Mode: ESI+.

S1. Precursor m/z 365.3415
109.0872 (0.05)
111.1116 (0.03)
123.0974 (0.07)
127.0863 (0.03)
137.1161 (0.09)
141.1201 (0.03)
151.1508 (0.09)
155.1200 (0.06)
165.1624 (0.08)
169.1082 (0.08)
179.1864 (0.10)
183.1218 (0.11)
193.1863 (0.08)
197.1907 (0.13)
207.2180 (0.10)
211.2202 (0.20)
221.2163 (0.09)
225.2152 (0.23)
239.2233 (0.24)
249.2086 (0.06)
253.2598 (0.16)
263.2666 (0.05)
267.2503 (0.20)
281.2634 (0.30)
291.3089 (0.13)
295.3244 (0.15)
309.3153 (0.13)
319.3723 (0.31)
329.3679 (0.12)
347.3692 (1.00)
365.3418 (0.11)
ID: The ion is C24H45O2+. A better scan would help confirm this. Some main peaks are unassigned, so the spectrum may be mixed. Eluted at 2181 s.

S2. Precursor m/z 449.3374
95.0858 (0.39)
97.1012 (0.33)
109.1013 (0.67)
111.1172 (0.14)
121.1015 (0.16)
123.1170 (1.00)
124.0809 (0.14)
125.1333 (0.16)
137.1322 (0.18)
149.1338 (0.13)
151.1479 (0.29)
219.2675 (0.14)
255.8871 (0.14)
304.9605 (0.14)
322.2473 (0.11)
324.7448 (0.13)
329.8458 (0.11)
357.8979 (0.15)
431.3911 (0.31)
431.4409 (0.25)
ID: Low-mass fragments fit 123.1170 C9H15+, 121.1015 C9H13+, 109.1013 C8H13+, 97.1012 C7H13+, 95.0858 C7H11+. Ranked ion formulas (unconfirmed): C26H45N2O4+ (58% of fragment height). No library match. Eluted at 2186 s.

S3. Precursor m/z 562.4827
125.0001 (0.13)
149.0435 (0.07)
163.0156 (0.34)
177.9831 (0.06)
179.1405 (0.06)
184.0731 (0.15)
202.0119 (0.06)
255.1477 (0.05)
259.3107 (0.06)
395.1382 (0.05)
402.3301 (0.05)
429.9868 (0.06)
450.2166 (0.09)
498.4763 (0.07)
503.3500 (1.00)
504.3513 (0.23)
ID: The ion is C35H64NO4+. Another ion of the same compound would help confirm this. Eluted at 2190 s.

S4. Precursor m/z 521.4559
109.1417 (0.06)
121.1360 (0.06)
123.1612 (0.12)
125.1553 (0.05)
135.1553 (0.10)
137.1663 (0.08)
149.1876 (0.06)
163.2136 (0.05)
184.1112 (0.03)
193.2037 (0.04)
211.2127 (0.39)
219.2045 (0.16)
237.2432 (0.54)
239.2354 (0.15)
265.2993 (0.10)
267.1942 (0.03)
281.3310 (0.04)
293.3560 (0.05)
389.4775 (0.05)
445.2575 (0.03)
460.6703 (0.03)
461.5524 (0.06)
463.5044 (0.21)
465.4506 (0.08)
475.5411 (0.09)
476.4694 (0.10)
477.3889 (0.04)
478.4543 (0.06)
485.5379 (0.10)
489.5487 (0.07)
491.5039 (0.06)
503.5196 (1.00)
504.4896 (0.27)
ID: The ion is C33H61O4+. A better scan would help confirm this. Eluted at 2193 s.

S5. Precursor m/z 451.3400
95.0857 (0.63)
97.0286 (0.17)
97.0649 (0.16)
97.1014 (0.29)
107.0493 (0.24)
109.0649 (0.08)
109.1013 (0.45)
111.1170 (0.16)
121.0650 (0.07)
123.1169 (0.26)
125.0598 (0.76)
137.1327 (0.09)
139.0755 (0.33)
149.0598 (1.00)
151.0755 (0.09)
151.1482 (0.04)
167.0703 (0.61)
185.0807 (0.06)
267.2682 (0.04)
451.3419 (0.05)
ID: Low-mass fragments fit 123.1169 C9H15+, 111.1170 C8H15+, 109.1013 C8H13+, 97.1014 C7H13+, 95.0857 C7H11+. Formula: undetermined. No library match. Eluted at 2194 s.

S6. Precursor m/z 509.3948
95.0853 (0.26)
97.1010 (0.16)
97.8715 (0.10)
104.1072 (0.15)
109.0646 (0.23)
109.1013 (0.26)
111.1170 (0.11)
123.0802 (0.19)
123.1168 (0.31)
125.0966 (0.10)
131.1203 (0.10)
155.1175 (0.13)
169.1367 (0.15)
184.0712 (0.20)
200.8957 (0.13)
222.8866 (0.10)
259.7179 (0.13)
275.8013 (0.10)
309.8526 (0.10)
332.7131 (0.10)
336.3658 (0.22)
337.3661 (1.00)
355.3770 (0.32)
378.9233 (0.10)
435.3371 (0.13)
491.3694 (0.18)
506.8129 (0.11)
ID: Low-mass fragments fit 123.1168 C9H15+, 109.1013 C8H13+, 104.1072 C5H14NO+, 97.1010 C7H13+, 95.0853 C7H11+. Commonly read as 104.1072 (choline), though other structures fit. Formula: undetermined. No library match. Eluted at 2195 s.

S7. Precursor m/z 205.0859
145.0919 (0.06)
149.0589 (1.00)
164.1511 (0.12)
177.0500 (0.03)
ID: Tentative composition C12H13O3+. Eluted at 2198 s.

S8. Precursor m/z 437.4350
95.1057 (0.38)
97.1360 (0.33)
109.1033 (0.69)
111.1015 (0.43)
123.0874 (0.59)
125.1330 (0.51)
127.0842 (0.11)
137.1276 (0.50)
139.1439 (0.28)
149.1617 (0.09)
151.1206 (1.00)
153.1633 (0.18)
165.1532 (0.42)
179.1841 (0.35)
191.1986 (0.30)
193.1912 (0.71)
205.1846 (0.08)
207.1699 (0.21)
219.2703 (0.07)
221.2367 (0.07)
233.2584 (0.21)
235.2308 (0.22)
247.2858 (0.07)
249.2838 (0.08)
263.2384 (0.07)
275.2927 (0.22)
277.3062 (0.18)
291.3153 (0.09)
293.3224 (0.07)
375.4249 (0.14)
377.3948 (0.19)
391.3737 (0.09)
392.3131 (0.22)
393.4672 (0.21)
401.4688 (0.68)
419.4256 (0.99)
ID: Mass differences fit H2O to 419.4256. Tentative composition C29H57O2+. Some main peaks are unassigned, so the spectrum may be mixed. Eluted at 2226 s.

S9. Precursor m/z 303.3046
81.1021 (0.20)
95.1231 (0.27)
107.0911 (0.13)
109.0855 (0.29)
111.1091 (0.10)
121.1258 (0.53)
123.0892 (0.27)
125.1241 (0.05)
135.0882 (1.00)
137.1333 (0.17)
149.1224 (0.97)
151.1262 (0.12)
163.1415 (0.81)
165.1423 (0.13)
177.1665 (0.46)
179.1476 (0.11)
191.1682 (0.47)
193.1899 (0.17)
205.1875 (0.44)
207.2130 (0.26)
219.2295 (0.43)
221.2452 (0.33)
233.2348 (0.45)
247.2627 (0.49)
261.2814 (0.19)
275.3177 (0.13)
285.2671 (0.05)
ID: The ion is C22H39+. A better scan would help confirm this. Some main peaks are unassigned, so the spectrum may be mixed. Eluted at 2226 s.

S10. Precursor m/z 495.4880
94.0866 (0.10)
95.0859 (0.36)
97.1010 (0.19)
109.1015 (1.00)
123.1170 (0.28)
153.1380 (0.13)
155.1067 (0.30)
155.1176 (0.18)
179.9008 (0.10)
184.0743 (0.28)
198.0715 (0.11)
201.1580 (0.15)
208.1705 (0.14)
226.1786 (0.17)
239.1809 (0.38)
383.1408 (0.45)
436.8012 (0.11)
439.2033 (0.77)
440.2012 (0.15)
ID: Tentative composition C31H63N2O2+. Another ion of the same compound would help confirm this. Eluted at 2228 s.

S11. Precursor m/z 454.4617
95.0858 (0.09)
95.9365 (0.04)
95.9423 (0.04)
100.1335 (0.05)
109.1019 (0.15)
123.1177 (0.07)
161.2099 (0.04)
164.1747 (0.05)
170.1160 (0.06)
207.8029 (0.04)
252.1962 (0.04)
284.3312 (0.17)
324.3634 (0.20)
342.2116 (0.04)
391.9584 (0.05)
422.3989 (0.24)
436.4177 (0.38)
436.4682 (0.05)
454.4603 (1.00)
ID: Tentative composition C29H60NO2+. A better scan would help confirm this. Eluted at 2229 s.

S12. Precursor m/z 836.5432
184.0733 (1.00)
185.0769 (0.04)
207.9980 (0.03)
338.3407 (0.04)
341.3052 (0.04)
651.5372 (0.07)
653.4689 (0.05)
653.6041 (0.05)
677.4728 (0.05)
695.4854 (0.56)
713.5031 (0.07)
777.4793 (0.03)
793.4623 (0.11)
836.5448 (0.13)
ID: Likely the lipid PS 40:6 (C46H78NO10P, [M+H]+). Eluted at 2236 s.

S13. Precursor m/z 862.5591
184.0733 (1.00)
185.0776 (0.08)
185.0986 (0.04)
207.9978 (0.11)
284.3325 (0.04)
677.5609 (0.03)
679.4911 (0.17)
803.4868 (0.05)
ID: Tentative composition C48H81NO10P+. Eluted at 2254 s.

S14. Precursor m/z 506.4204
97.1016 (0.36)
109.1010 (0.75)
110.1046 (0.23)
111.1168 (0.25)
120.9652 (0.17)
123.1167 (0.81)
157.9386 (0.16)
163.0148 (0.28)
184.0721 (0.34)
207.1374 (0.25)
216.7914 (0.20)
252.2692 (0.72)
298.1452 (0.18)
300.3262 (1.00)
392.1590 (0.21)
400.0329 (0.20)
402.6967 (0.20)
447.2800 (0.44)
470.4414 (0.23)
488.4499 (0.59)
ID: Low-mass fragments fit 123.1167 C9H15+, 111.1168 C8H15+, 109.1010 C8H13+, 97.1016 C7H13+. Ranked ion formulas (unconfirmed): C31H56NO4+ (49% of fragment height). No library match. Eluted at 2256 s.

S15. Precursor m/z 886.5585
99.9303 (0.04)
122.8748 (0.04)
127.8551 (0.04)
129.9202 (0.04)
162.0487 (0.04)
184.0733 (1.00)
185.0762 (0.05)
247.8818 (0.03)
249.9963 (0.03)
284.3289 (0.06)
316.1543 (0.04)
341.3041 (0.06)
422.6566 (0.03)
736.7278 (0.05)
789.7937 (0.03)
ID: Tentative composition C50H81NO10P+. Eluted at 2273 s.

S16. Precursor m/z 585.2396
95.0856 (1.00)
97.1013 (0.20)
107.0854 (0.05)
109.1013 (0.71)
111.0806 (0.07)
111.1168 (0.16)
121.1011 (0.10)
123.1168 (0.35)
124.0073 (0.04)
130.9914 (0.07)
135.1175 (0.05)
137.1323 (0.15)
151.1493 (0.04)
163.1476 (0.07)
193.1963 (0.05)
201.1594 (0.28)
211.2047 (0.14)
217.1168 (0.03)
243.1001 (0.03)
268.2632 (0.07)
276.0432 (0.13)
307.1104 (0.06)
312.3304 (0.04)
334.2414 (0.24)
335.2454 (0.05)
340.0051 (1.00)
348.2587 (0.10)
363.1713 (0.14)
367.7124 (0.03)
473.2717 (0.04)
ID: Low-mass fragments fit 123.1168 C9H15+, 111.1168 C8H15+, 109.1013 C8H13+, 97.1013 C7H13+, 95.0856 C7H11+. Formula: undetermined. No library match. Eluted at 2284 s.

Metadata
Species: Mus musculus; MERS coronavirus
Mass spectrometer: LTQ Orbitrap Velos
Study design: Lipidomics of lungs from hDPP4 transgenic mice infected with mouse-adapted icMERS-CoV at two doses, compared with mock-infected controls, sampled on days 2, 4 and 7. The study is part of a multi-omics compendium of host responses to viral infection.
Sample: method: lipidomics LC-MS/MS positive mode, LTQ Orbitrap Velos, HSS T3; time: day 2; material: lung; strain: C57BL/6J-hDPP4; dose: 5x10^4 pfu; treatment: icMERS-CoV MA1 infection, 5x10^4 pfu
Study: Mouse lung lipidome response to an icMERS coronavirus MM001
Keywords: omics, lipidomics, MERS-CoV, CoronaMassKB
